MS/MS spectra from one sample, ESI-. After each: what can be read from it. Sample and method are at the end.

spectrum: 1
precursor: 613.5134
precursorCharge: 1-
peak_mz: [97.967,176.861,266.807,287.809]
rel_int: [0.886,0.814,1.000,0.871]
Likely inorganic or metal-containing ion. Retention time: 8.2 min. Collision energy 35.

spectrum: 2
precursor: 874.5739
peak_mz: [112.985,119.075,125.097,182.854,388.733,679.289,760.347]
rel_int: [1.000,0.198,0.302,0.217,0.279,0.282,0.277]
ion: ["C2H2NaO4-",null,"C8H13O-",null,null,null,null]
Ion formula probably C44H86NNaO12P-. Another ion of the same compound would help confirm this. Retention time: 8.3 min. Collision energy 35.

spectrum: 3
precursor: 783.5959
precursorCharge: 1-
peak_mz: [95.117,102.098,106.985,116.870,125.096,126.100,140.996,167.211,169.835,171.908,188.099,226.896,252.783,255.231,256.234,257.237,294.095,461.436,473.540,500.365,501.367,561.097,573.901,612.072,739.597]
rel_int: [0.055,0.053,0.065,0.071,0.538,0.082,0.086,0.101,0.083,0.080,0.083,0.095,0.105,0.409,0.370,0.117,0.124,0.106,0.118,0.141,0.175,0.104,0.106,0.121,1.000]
Ion formula C45H83O10-; adduct and structure open. Another ion of the same compound would help confirm this. Retention time: 8.3 min. Collision energy 35.

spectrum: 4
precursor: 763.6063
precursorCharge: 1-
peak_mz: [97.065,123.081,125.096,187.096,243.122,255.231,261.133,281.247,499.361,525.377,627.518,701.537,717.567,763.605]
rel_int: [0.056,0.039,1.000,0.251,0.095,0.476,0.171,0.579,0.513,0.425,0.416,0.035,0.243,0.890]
ion: ["C6H9O-",null,"C8H13O-","C9H15O4-","C12H19O5-","C16H31O2-","C12H21O6-","C18H33O2-","C28H51O7-","C30H53O7-","C37H71O7- (loss of C9H12O)",null,"C44H77O7- (loss of C2H6O)","precursor"]
Ion formula probably C46H83O8-. Retention time: 8.2 min. Collision energy 35.

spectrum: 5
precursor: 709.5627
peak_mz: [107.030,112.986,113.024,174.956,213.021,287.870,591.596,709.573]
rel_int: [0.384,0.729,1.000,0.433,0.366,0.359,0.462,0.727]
Ion formula probably C42H77O8-. Another ion of the same compound would help confirm this. Much of the strong signal is not assigned to this ion. Retention time: 8.2 min. Collision energy 35.

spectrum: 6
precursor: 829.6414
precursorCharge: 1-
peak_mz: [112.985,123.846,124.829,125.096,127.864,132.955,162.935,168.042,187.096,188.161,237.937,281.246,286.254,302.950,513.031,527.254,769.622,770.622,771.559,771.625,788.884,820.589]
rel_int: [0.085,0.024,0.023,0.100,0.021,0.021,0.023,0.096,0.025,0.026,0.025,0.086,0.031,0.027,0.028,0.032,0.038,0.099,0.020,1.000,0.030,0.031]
ion: [null,null,null,"C8H13O-",null,null,null,"C4H11NO4P-",null,null,null,"C18H33O2-",null,null,null,null,null,null,null,"C45H88O7P- (loss of CH2N2O)",null,null]
Ion formula probably C46H90N2O8P-. Retention time: 8.2 min. Collision energy 35.

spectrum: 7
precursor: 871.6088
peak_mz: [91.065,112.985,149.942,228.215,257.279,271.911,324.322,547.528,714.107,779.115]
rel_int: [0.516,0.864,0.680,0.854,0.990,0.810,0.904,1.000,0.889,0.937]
Ion formula C45H89N2NaO10P-; adduct and structure open. Another ion of the same compound would help confirm this. Much of the strong signal is not assigned to this ion. Retention time: 8.2 min. Collision energy 35.

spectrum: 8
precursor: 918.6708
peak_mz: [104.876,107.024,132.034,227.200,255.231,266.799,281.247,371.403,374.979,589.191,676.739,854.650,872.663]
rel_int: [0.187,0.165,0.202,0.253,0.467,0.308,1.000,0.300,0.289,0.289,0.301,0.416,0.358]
Precursor loses CH2O2 to 872.663, CH2O2 + H2O to 854.650. Retention time: 8.2 min. Collision energy 35.

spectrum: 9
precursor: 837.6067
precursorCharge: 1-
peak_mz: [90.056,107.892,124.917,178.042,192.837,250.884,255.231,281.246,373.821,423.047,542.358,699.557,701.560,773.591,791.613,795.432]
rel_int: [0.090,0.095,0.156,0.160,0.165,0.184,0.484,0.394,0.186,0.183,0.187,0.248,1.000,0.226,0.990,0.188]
ion: ["C3H8NO2-",null,null,null,null,null,"C16H31O2-",null,null,null,null,null,null,"C44H83N2NaO5P- (loss of CH2O2 + H2O)",null,null]
Ion formula probably C45H87N2NaO8P-. Another ion of the same compound would help confirm this. Retention time: 8.2 min. Collision energy 35.

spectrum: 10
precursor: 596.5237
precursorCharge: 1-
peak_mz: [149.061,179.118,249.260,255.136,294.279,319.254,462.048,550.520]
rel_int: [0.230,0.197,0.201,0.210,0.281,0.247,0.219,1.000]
ion: ["C9H9O2-",null,"C18H33-",null,"C19H36NO-",null,null,"C35H68NO3- (loss of CH2O2)"]
Ion formula probably C36H70NO5-. Retention time: 8.3 min. Collision energy 35.

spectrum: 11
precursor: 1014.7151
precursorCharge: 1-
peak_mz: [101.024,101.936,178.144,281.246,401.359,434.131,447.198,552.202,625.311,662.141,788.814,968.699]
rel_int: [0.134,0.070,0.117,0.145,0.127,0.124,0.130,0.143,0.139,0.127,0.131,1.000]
ion: ["C4H5O3-",null,"C8H20NO3-","C18H33O2-","C24H49O4-",null,null,null,"C32H50O10P-",null,null,"C58H99NO8P- (loss of CH2O2)"]
C59H101NO10P-; most likely C58H100NO8P as [M+HCOO]-. No structure assigned. Retention time: 8.3 min. Collision energy 35.

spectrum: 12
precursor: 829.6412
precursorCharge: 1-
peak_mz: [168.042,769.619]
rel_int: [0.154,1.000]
ion: ["C4H11NO4P-","C44H86N2O6P- (loss of C2H4O2)"]
Probably SM 40:2;O2, C45H89N2O6P, as [M+HCOO]-. Retention time: 8.3 min. Collision energy 35.

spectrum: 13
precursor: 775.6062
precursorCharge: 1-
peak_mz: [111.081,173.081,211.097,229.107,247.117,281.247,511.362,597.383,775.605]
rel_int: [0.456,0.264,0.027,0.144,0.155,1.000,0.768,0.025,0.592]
ion: ["C7H11O-","C8H13O4-",null,"C11H17O5-","C11H19O6-","C18H33O2-","C29H51O7-",null,"precursor"]
Ion formula probably C47H83O8-. Retention time: 8.3 min. Collision energy 35.

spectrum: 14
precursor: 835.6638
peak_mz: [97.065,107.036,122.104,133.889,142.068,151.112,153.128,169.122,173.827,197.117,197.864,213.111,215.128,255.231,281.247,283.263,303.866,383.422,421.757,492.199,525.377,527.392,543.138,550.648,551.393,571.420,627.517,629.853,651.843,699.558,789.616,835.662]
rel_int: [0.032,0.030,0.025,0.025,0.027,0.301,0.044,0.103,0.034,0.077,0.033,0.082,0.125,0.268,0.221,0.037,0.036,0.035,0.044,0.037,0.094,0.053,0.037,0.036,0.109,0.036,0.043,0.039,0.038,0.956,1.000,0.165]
ion: [null,null,null,null,null,"C10H15O-","C10H17O-","C10H17O2-",null,"C11H17O3-",null,"C11H17O4-","C11H19O4-","C16H31O2-","C18H33O2-",null,null,null,null,null,"C30H53O7-","C30H55O7-",null,null,"C32H55O7-",null,"C37H71O7-",null,null,null,"C48H85O8- (loss of C2H6O)","precursor"]
Ion formula probably C50H91O9-. The spectrum may be mixed. Retention time: 8.2 min. Collision energy 35.

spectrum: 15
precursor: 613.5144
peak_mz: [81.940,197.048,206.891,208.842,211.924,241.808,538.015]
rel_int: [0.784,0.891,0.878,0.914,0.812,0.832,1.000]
Likely inorganic or metal-containing ion. Retention time: 8.2 min. Collision energy 35.

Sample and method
Source: Homo sapiens
Mass spectrometer: Obitrap ID-X Tribrid
Run details: decomposition stage: Fresh; material: tibial bone; method: HILIC, negative ESI, metabolomics; time: 2-10 days (fresh, pre-placement); clinical group: deceased body donor
Title: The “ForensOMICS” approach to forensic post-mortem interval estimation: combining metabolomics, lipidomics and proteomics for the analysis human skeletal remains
